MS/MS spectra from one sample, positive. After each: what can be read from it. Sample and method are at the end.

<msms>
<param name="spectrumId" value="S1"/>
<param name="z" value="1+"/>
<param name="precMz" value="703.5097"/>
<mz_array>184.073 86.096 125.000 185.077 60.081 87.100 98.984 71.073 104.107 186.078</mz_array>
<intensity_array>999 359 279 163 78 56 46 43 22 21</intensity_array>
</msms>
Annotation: [M+H]+ of PC 30:2, C38H72NO8P. The selected precursor is its M+1 isotope peak. Observed at 233 s.

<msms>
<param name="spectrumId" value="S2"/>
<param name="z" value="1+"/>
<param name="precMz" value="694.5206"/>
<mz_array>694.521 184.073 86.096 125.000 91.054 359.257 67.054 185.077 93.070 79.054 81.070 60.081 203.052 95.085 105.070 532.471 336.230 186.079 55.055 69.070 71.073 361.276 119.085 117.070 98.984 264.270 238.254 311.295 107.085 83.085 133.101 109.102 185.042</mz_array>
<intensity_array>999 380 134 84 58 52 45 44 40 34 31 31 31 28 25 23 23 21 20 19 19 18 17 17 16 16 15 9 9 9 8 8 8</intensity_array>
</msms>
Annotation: Fragments with one fitting formula: 105.070 C8H9+, 95.085 C7H11+, 93.070 C7H9+, 91.054 C7H7+, 86.096 C5H12N+, 81.070 C6H9+, 79.054 C6H7+, 69.070 C5H9+, 67.054 C5H7+, 60.081 C3H10N+, 55.055 C4H7+. Often a marker: 91.054 (benzyl or tropylium); isomers are possible. No confident formula. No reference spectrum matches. Observed at 232 s.

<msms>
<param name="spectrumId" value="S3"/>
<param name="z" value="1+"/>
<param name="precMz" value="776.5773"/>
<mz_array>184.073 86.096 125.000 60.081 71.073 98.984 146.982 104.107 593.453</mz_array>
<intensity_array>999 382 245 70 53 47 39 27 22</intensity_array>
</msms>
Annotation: C42H83NO9P+; most likely C42H82NO9P as [M+H]+. No structure assigned. Class: Glycerophospholipids. Observed at 232 s.
Annotated peaks: 184.073 C5H15NO4P+; 125.000 C2H6O4P+; 98.984 H4O4P+; 86.096 C5H12N+; 60.081 C3H10N+

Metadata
Organism: Mus musculus
Instrument: Q Exactive
Preparation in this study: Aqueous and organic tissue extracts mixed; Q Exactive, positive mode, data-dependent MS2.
Sample: method: Q Exactive, positive mode, ddMS2; material: oesophagus tissue; extract: aqueous and organic extracts mixed
Data set: Mice GIMap Oesophagus Positive
